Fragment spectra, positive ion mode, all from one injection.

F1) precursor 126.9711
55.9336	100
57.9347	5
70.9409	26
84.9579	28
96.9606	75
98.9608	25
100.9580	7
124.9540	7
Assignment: Reads as inorganic or metal-containing ion. Confidence 0.80. Elutes at 0.3 min.

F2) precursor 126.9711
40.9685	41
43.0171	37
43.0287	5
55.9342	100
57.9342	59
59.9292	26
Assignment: Ion formula probably C3H5Cl2O+. A better scan would help confirm this. Much of the strong signal is not assigned to this ion. Elutes at 0.3 min.

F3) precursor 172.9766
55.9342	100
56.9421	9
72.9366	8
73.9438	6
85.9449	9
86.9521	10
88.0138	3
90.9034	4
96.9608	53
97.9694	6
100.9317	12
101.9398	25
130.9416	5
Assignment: Reads as inorganic or metal-containing ion. Confidence 0.80. Elutes at 0.3 min.

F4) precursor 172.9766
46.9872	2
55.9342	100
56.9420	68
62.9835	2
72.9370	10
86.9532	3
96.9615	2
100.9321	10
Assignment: Reads as inorganic or metal-containing ion. Confidence 0.80. Elutes at 0.3 min.

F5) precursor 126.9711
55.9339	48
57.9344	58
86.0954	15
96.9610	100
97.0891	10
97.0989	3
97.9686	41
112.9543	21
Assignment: Reads as inorganic or metal-containing ion. Confidence 0.80. Elutes at 0.3 min.

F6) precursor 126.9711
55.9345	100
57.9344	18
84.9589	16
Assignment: Reads as inorganic or metal-containing ion. Confidence 0.80. Elutes at 0.3 min.

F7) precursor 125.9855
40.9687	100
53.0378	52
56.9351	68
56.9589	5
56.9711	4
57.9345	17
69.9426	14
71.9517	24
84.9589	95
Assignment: Reads as inorganic or metal-containing ion. Confidence 0.80. Elutes at 0.3 min.

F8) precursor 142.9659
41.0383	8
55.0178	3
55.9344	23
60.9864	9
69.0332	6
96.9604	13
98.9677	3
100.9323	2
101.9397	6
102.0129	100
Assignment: Ion formula probably C3H5Cl2O2+. Elutes at 0.3 min.

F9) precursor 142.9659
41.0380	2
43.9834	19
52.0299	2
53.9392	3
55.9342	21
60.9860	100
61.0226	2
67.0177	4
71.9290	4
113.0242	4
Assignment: Reads as inorganic or metal-containing ion. Confidence 0.80. Elutes at 0.3 min.

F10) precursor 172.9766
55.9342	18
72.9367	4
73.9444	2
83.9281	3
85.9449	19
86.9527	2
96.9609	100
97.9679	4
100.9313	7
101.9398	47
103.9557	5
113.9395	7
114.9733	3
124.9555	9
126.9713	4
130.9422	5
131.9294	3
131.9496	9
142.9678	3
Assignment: Reads as inorganic or metal-containing ion. Confidence 0.80. Elutes at 0.3 min.

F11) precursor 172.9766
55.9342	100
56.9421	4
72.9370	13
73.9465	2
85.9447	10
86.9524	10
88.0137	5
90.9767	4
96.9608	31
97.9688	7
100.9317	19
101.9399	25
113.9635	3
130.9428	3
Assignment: Reads as inorganic or metal-containing ion. Confidence 0.80. Elutes at 0.3 min.

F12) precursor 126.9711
55.9343	70
84.9606	21	CH3Cl2+
96.9609	100	C2H3Cl2+
97.0166	2
125.0079	7
Assignment: Ion C3H5Cl2O+, likely [M+H]+ of C3H4Cl2O; structure open. A better scan would help confirm this. Confidence 0.80. Elutes at 0.3 min.
Ranked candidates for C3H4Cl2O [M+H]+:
  Bis(chloromethyl) ketone, O=C(CCl)CCl (31%)
  3,3-dichlorooxetane, ClC1(Cl)COC1 (3%)
  none of these (66%)

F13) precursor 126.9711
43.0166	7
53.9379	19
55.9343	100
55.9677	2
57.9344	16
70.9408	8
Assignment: Ion formula probably C3H5Cl2O+. A better scan would help confirm this. Much of the strong signal is not assigned to this ion. Elutes at 0.3 min.

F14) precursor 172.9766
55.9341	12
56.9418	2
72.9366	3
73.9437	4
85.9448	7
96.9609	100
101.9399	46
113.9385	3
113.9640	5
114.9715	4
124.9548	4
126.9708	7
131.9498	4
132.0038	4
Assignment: Reads as inorganic or metal-containing ion. Confidence 0.80. Elutes at 0.4 min.

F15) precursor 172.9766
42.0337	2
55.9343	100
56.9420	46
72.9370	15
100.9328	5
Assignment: Reads as inorganic or metal-containing ion. Confidence 0.80. Elutes at 0.4 min.

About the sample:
Organism: Aspergillus section Flavi
Instrument: Agilent Quadrupole Time-of-Flight LC/MS
Study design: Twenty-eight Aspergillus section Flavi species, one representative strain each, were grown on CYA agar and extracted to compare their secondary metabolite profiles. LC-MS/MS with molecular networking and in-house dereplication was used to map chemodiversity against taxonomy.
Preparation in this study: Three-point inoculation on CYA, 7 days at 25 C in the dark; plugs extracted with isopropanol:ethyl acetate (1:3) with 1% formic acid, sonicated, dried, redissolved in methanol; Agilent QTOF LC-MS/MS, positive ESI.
This injection: material: agar culture plugs; time: 7 days; medium: Czapek yeast agar (CYA); extract: isopropanol:ethyl acetate (1:3) with 1% formic acid
Study: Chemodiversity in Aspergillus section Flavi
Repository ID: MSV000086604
